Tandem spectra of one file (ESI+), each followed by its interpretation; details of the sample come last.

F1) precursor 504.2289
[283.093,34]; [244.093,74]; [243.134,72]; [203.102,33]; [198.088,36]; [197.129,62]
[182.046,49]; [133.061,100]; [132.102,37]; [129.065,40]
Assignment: Ion C20H34N5O10+, likely [M+H]+ of C20H33N5O10; structure open. A better scan would help confirm this. Elutes at 138 s.
Peak assignments: 129.065 C5H9N2O2+ | 132.102 C6H14NO2+ | 133.061 C4H9N2O3+ | 197.129 C10H17N2O2+ | 198.088 C8H12N3O3+ | 203.102 C8H15N2O4+ | 243.134 C11H19N2O4+ | 244.093 C9H14N3O5+ | 283.093 C12H15N2O6+

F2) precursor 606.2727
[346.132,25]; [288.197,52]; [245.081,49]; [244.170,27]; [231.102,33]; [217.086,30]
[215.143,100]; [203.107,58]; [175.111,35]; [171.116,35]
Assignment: Tentative formulas, best first: C27H44NO14+ 0.40; C34H40NO9+ 0.16; C22H44N3O16+ 0.12. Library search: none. Elutes at 164 s.

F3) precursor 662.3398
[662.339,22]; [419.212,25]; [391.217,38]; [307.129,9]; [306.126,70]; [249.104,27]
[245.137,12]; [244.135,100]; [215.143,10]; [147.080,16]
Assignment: Formula: undetermined. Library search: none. Elutes at 167 s.

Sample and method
Source given for the study: environmental samples
Acquired on: maXis
Study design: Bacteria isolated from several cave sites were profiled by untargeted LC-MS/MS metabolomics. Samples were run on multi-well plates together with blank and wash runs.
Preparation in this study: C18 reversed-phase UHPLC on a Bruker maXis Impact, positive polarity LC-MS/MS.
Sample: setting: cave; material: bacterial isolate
Data set: Cave Bacteria Metabolic Profiling
